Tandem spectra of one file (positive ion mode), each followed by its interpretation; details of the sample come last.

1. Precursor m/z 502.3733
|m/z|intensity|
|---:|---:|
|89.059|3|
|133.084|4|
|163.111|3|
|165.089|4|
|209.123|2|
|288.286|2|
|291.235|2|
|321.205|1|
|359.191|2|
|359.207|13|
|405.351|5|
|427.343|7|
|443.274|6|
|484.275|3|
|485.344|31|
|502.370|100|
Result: Likely formula C27H48O7 ([M+NH4]+, ion C27H52NO7+). A better scan would help confirm this. Estimated probability 0.76. tR 1.6 min.
Ranked candidates for C27H48O7 [M+NH4]+: CCCCCCC(C)(C)c1ccc(OCCOCCOCCOCCOCCOCCO)cc1 0.09; CCCCCCCCCc1ccc(OCCOCCOCCOCCOCCOCCO)cc1 0.09; other 0.82
Peak assignments: 502.370: C27H52NO7+ (precursor); 485.344: C27H49O7+ loss of NH3; 427.343: C25H47O5+ loss of C2H5NO2; 359.207: C18H31O7+; 163.111: C11H15O+

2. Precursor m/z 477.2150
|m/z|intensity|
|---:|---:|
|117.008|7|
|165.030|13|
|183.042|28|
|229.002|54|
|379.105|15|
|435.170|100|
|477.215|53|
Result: Ion formula probably C22H39O7P2+. Estimated probability 0.74. tR 1.7 min.
Peak assignments: 477.215: C22H39O7P2+ (precursor); 435.170: C19H33O7P2+ loss of C3H6; 379.105: C15H25O7P2+ loss of C7H14; 229.002: C5H11O6P2+; 165.030: C5H10O4P+

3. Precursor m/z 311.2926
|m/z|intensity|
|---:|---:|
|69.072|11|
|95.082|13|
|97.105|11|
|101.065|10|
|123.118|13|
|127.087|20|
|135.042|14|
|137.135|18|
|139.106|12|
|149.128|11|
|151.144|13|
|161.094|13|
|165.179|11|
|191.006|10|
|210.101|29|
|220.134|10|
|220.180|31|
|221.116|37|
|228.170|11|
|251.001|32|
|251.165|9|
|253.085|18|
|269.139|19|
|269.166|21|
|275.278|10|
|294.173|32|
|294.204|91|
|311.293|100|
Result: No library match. No formula scored well. tR 1.8 min.

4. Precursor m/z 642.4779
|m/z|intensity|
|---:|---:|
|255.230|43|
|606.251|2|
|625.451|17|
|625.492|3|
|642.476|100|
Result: Tentatively CCCCCCCCCCCCCC(=O)OCCOCCOCCOCCOCCOCCOCCOCCOCCO or a related isomer (C32H64O11, [M+NH4]+). Estimated probability 0.70. tR 1.9 min.
Ranked candidates for C32H64O11 [M+NH4]+: CCCCCCCCCCCCCC(=O)OCCOCCOCCOCCOCCOCCOCCOCCOCCO 0.70; other 0.30
Peak assignments: 642.476: C32H68NO11+ (precursor); 625.451: C32H65O11+ loss of NH3; 255.230: C16H31O2+

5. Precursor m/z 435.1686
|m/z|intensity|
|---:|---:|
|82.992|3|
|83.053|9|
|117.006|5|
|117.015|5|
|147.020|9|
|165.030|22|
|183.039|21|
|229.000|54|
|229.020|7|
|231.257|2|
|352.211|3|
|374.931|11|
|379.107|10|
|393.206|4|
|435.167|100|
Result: Ion formula probably C19H33O7P2+. A better scan would help confirm this. tR 1.9 min.

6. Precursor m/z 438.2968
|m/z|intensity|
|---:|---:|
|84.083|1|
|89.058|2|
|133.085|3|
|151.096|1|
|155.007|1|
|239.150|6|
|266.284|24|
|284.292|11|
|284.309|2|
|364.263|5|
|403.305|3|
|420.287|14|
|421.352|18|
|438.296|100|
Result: Ion formula probably C21H45NO6P+. A better scan would help confirm this. tR 1.9 min.

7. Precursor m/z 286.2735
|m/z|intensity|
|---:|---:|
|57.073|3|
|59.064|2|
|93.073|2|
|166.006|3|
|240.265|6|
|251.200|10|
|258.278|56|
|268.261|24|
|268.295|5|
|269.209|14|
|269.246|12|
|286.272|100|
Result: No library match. Candidate ion formulas, none certain: C17H36NO2+, score 0.89. If right, neutral C17H35NO2, [M+H]+. Under C17H36NO2+: fragments: 269.246 C17H33O2+, 268.261 C17H34NO+, 258.278 C16H36NO+. Neutral losses: NH3 to 269.246, CO to 258.278. tR 2.1 min.

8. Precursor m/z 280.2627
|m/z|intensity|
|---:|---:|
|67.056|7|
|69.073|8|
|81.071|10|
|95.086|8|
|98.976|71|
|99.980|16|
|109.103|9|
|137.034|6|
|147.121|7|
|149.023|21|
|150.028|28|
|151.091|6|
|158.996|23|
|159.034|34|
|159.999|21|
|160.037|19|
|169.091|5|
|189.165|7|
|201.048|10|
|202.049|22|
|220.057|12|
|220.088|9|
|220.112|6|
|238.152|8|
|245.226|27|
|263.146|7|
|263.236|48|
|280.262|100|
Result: Ion formula probably C18H34NO+. Much of the strong signal is not assigned to this ion. tR 2.1 min.

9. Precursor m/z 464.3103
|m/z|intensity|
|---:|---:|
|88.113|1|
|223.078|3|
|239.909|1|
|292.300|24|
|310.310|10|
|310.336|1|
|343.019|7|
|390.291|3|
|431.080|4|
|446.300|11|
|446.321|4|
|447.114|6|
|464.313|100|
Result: Tentatively the lipid LPE O-18:2 (C23H46NO6P, [M+H]+). A better scan would help confirm this. Estimated probability 0.55. tR 2.1 min.
Peak assignments: 464.313: C23H47NO6P+ (precursor); 446.300: C23H45NO5P+ loss of H2O; 310.310: C20H40NO+; 292.300: C20H38N+; 88.113: C5H14N+

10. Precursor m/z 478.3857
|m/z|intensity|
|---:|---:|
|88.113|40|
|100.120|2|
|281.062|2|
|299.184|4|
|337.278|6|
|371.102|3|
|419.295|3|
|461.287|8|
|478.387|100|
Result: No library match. Candidate ion formulas, none certain: C29H52NO4+, score 0.09. By mass alone: 88.113 C5H14N+. tR 2.1 min.

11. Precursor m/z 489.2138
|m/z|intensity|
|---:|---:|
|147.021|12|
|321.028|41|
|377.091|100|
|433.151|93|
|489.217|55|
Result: Ion formula probably C23H39O7P2+. This ion alone may not settle the call. Estimated probability 0.66. tR 2.1 min.
Peak assignments: 489.217: C23H39O7P2+ (precursor); 433.151: C19H31O7P2+ loss of C4H8; 377.091: C15H23O7P2+; 321.028: C11H15O7P2+; 147.021: C5H8O3P+

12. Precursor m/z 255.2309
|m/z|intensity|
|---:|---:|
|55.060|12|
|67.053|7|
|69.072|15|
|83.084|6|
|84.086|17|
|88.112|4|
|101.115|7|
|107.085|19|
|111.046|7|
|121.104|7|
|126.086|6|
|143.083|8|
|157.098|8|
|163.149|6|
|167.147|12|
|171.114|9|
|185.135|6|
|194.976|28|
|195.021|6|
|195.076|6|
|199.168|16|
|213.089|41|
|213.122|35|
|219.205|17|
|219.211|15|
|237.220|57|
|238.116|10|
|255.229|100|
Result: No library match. No formula scored well. Neutral losses: H2O to 237.220, 2 H2O to 219.211, C4H8 to 199.168. tR 2.2 min.

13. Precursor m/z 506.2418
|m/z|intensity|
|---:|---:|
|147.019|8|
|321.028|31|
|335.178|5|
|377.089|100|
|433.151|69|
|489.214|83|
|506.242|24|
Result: Likely formula C23H38O7P2 ([M+NH4]+, ion C23H42NO7P2+). Estimated probability 0.81. tR 2.2 min.
Ranked candidates for C23H38O7P2 [M+NH4]+: CC(C)(C)c1cc(C(C)(C)C)c(OP2OCC3(CO2)COP(=O)(O)OC3)c(C(C)(C)C)c1 (in silico) 0.18; other 0.82
Peak assignments: 506.242: C23H42NO7P2+ (precursor); 489.214: C23H39O7P2+ loss of NH3; 433.151: C19H31O7P2+ loss of C4H11N; 377.089: C15H23O7P2+; 335.178: C19H28O3P+; 321.028: C11H15O7P2+; 147.019: C5H8O3P+

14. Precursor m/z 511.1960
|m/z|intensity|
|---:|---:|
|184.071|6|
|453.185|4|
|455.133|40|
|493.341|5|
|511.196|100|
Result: Likely formula C23H38O7P2 ([M+Na]+, ion C23H38NaO7P2+). This ion alone may not settle the call. Estimated probability 0.75. tR 2.2 min.
Peak assignments: 511.196: C23H38NaO7P2+ (precursor); 455.133: C19H30NaO7P2+ loss of C4H8

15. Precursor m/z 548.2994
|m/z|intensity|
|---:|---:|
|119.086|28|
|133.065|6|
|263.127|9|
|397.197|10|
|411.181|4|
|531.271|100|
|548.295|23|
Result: Likely formula C33H38O6 ([M+NH4]+, ion C33H42NO6+). Estimated probability 0.90. tR 2.2 min.
Peak assignments: 548.295: C33H42NO6+ (precursor); 531.271: C33H39O6+ loss of NH3; 411.181: C24H27O6+; 263.127: C15H19O4+; 133.065: C9H9O+; 119.086: C9H11+

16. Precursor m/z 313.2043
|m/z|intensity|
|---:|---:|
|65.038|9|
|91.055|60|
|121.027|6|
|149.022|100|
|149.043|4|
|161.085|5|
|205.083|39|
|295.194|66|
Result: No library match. No formula scored well. Neutral losses: H2O to 295.194. By mass alone: 91.055 C7H7+, 65.038 C5H5+. Possible markers: 91.055 (benzyl or tropylium). tR 2.3 min.

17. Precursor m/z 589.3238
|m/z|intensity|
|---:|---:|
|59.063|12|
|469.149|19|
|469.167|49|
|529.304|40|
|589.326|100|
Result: Ion formula probably C35H45N2O6+. This ion alone may not settle the call. tR 2.3 min.

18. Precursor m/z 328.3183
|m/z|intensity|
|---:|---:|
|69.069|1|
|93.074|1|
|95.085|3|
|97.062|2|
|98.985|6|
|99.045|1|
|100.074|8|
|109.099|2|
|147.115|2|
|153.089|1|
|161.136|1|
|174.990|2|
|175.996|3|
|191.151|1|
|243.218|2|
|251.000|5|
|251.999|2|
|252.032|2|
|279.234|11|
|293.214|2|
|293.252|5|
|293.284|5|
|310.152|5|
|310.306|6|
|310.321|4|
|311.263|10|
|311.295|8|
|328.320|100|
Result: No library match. No formula scored well. By mass alone: 95.085 C7H11+, 69.069 C5H9+. tR 2.3 min.

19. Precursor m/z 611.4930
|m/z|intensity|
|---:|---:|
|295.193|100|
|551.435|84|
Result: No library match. Candidate ion formulas, none certain: C42H63N2O+, score 0.15. tR 2.3 min.

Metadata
Organism: Homo sapiens
Run details: material: plasma
Study: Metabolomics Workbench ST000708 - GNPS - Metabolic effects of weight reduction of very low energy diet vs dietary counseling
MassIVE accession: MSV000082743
